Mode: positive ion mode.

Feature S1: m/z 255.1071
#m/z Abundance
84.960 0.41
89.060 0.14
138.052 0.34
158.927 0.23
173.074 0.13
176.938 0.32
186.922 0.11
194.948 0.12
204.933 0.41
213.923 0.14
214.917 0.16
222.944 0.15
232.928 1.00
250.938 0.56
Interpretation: Fragments with one fitting formula: 89.060 C4H9O2+. tR 2.8 min.

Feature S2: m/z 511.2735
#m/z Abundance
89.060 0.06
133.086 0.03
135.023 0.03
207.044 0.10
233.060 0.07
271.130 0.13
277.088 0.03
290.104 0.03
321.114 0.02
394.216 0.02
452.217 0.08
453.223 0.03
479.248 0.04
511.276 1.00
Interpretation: Precursor loses CH4O to 479.248. Fragments with one fitting formula: 89.060 C4H9O2+. tR 2.8 min.

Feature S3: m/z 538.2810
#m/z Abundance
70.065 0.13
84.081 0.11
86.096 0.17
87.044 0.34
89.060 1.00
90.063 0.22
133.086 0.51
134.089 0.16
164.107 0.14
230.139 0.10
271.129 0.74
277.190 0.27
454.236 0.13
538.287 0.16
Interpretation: Fragments with one fitting formula: 164.107 C10H14NO+, 89.060 C4H9O2+, 87.044 C4H7O2+, 86.096 C5H12N+, 84.081 C5H10N+, 70.065 C4H8N+. tR 2.8 min.

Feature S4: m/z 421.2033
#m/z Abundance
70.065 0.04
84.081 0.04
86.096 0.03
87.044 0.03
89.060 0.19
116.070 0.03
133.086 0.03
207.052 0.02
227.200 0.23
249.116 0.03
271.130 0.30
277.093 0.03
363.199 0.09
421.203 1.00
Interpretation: Fragments with one fitting formula: 116.070 C5H10NO2+, 89.060 C4H9O2+, 87.044 C4H7O2+, 86.096 C5H12N+, 84.081 C5H10N+, 70.065 C4H8N+. tR 2.8 min.

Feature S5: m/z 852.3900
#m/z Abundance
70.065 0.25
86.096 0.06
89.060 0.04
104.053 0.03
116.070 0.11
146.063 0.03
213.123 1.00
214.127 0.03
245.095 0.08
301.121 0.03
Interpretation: Fragments with one fitting formula: 116.070 C5H10NO2+, 86.096 C5H12N+, 70.065 C4H8N+. tR 2.8 min.

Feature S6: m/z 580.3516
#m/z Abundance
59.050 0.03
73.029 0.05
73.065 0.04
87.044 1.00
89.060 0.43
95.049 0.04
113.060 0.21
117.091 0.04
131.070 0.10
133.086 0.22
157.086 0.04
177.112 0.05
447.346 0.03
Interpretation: Tentative composition C24H54NO14+. Class: Organooxygen compounds. tR 2.8 min.
Annotated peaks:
177.112: C8H17O4+
131.070: C6H11O3+
113.060: C6H9O2+
95.049: C6H7O+
89.060: C4H9O2+
87.044: C4H7O2+
73.029: C3H5O2+
Possible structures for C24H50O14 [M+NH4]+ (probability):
20% OCCOCCOCCOCCOCCOCCOCCOCCOCCOCCOCCOCCOO
4% OCCOCCOCCOCCOCCOCCOOCCOCCOCCOCCOCCOCCO
76% something else

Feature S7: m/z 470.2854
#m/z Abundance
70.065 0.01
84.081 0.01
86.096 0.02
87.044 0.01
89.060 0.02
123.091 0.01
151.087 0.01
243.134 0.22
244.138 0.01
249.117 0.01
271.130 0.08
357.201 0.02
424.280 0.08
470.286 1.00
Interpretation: Precursor loses CH2O2 to 424.280. Tentative formulas, best first: C23H40N3O7+ (score 0.79, explains 87%). If right, neutral C23H39N3O7, [M+H]+. If C23H40N3O7+: main product ions: 424.280 C22H38N3O5+, 357.201 C17H29N2O6+, 271.130 C12H19N2O5+, 243.134 C11H19N2O4+, 151.087 C8H11N2O+, 123.091 C7H11N2+, 89.060 C4H9O2+, 87.044 C4H7O2+, 86.096 C5H12N+, 84.081 C5H10N+, 70.065 C4H8N+. tR 2.8 min.

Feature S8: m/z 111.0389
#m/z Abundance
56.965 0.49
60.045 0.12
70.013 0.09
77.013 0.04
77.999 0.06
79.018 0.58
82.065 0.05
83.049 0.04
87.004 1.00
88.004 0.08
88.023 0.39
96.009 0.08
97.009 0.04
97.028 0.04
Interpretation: Fragments with one fitting formula: 60.045 C2H6NO+. tR 2.9 min.

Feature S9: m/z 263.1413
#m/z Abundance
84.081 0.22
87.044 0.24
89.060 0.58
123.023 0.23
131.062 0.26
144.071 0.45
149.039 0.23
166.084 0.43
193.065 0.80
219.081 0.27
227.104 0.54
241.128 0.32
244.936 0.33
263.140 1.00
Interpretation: Fragments with one fitting formula: 89.060 C4H9O2+, 87.044 C4H7O2+, 84.081 C5H10N+. tR 2.9 min.

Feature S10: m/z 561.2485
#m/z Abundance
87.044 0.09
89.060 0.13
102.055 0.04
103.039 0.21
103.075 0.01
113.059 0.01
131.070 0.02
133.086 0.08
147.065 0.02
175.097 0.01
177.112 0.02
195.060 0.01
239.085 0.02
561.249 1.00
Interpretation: Fragments with one fitting formula: 131.070 C6H11O3+, 113.059 C6H9O2+, 103.075 C5H11O2+, 103.039 C4H7O3+, 102.055 C4H8NO2+, 89.060 C4H9O2+, 87.044 C4H7O2+. Tentative formulas, best first: C21H41N2O15+ (score 0.36, explains 91%). tR 2.9 min.

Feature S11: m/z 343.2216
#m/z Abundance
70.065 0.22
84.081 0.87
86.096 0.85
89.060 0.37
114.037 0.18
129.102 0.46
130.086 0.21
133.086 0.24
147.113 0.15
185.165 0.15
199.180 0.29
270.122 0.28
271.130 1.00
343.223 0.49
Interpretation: Tentative composition C17H31N2O5+. A better scan would help confirm this. tR 2.9 min.
Annotated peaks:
343.223: precursor
271.130: C12H19N2O5+ loss of C5H12
199.180: C11H23N2O+
185.165: C10H21N2O+
147.113: C6H15N2O2+
130.086: C6H12NO2+
129.102: C6H13N2O+
86.096: C5H12N+
84.081: C5H10N+
70.065: C4H8N+

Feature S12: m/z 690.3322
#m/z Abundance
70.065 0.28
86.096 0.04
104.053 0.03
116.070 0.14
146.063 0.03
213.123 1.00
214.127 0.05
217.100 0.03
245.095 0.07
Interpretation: Fragments with one fitting formula: 116.070 C5H10NO2+, 70.065 C4H8N+. tR 2.9 min.

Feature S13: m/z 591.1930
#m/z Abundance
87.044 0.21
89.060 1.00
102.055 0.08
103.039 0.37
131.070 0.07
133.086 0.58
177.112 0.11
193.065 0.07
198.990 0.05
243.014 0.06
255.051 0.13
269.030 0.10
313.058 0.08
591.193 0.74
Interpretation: Fragments with one fitting formula: 131.070 C6H11O3+, 103.039 C4H7O3+, 102.055 C4H8NO2+, 89.060 C4H9O2+, 87.044 C4H7O2+. tR 2.9 min.

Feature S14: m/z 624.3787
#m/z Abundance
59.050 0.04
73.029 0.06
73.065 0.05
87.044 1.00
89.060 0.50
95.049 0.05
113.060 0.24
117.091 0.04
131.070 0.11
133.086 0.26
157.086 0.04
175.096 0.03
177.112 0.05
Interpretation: Fragments with one fitting formula: 131.070 C6H11O3+, 113.060 C6H9O2+, 95.049 C6H7O+, 89.060 C4H9O2+, 87.044 C4H7O2+, 73.029 C3H5O2+. tR 2.9 min.

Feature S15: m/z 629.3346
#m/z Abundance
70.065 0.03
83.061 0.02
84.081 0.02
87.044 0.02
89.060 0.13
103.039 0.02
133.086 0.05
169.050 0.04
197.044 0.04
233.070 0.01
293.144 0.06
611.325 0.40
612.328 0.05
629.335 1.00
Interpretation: Precursor loses H2O to 611.325. Fragments with one fitting formula: 89.060 C4H9O2+, 70.065 C4H8N+. tR 2.9 min.

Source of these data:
Source: Homo sapiens
Acquired on: Q Exactive
Study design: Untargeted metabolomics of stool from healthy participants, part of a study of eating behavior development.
Extract: ethanol-water (9:1)
Method: C18 RP-UHPLC, Q Exactive, positive mode
Clinical group: healthy
Material: stool
Study: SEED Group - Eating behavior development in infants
